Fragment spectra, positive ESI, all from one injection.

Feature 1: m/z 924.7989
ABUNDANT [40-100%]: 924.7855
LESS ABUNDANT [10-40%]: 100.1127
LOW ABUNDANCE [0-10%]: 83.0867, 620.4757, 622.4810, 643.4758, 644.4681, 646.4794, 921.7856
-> Fragments with one fitting formula: 100.1127 C6H14N+, 83.0867 C6H11+. Observed at 9.7 min.

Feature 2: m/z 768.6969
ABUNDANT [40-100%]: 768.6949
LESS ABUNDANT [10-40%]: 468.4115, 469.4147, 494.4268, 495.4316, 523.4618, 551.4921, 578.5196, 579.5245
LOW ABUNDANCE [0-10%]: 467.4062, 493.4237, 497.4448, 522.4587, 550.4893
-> Ion formula probably C47H92NO6+. What was isolated is the M+2 isotope of that ion. (p = 0.60). Observed at 9.8 min.

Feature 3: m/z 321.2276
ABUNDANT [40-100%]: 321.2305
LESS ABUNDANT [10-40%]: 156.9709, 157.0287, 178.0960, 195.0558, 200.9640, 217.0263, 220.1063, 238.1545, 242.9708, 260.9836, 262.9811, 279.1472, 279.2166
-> Mass differences fit C2H2O to 279.2166. Observed at 12.6 min.

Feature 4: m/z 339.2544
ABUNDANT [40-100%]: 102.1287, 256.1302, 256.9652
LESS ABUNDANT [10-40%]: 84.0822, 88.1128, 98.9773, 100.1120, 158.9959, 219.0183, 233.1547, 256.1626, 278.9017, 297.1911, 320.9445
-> Fragments with one fitting formula: 102.1287 C6H16N+, 100.1120 C6H14N+, 88.1128 C5H14N+. Observed at 12.5 min.

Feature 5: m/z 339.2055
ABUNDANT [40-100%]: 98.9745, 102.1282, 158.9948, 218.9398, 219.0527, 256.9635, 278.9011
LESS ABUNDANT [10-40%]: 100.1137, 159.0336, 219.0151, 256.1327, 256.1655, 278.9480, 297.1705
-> Fragments with one fitting formula: 102.1282 C6H16N+. Observed at 12.8 min.

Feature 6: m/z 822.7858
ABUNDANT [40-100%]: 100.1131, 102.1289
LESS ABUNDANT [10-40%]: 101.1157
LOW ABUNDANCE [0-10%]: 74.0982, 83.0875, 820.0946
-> Fragments with one fitting formula: 102.1289 C6H16N+, 100.1131 C6H14N+. Observed at 9.5 min.

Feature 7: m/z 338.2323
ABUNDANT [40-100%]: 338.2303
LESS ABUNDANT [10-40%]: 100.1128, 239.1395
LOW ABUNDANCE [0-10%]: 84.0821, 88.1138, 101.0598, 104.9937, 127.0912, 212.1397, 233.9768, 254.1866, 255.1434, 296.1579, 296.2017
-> Fragments with one fitting formula: 100.1128 C6H14N+. Observed at 16.6 min.

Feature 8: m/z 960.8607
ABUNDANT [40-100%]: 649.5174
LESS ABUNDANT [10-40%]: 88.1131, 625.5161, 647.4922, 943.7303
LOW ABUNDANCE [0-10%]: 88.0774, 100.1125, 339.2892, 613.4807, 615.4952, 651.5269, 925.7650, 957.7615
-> Fragments with one fitting formula: 100.1125 C6H14N+, 88.1131 C5H14N+. Observed at 9.6 min.

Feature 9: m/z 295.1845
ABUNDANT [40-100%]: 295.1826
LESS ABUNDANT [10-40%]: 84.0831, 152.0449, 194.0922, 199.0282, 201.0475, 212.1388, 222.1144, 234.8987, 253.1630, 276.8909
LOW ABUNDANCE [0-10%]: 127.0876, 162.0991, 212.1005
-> Fragments with one fitting formula: 127.0876 C6H11N2O+. Observed at 14.8 min.

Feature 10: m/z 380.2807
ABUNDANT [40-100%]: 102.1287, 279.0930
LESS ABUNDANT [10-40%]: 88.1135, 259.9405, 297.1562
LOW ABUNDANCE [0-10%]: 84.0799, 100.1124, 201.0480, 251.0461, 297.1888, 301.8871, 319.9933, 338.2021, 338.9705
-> Fragments with one fitting formula: 102.1287 C6H16N+, 100.1124 C6H14N+. Observed at 13.1 min.

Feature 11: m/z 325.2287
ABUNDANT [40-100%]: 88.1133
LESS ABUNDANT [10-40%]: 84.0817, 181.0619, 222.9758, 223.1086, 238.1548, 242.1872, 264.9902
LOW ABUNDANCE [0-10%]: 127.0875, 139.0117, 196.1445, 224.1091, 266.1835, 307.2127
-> Fragments with one fitting formula: 127.0875 C6H11N2O+, 88.1133 C5H14N+, 84.0817 C5H10N+. Observed at 13.8 min.

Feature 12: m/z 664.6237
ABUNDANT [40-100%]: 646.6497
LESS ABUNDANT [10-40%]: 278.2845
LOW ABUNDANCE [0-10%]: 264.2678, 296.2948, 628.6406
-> Ion formula probably C42H82NO4+. Some main peaks are unassigned, so the spectrum may be mixed. Observed at 9.0 min.

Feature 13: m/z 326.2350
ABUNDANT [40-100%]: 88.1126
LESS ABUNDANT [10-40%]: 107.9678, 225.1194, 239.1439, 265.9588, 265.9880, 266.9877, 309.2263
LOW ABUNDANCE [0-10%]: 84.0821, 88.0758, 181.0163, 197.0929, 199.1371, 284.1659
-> Fragments with one fitting formula: 88.1126 C5H14N+, 88.0758 C4H10NO+. Observed at 13.4 min.

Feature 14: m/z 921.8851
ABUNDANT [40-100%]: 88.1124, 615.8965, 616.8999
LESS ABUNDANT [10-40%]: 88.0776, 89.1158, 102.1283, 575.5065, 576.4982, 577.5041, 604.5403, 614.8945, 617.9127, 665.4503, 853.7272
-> Fragments with one fitting formula: 102.1283 C6H16N+, 88.1124 C5H14N+. Observed at 10.3 min.

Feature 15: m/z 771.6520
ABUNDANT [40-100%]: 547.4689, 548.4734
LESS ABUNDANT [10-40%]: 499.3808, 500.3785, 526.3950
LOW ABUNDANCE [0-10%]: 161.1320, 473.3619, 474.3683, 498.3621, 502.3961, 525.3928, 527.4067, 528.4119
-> Ion formula probably C49H87O6+. Observed at 9.0 min.

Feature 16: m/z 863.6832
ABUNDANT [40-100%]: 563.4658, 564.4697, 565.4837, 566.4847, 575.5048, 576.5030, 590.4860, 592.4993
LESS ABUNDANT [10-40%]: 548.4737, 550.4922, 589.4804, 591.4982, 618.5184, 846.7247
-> Ion formula probably C54H91N2O6+. This ion alone may not settle the call. (p = 0.75). Observed at 9.1 min.
Peak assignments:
563.4658 C35H63O5+
565.4837 C35H65O5+
575.5048 C37H67O4+
589.4804 C37H65O5+
591.4982 C37H67O5+
592.4993 C39H64N2O2+•

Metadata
Organism: Homo sapiens
Treatment: peak exercise
Method: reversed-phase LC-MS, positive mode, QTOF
Clinical group: scleroderma, low risk of PAH
Material: plasma
Dataset: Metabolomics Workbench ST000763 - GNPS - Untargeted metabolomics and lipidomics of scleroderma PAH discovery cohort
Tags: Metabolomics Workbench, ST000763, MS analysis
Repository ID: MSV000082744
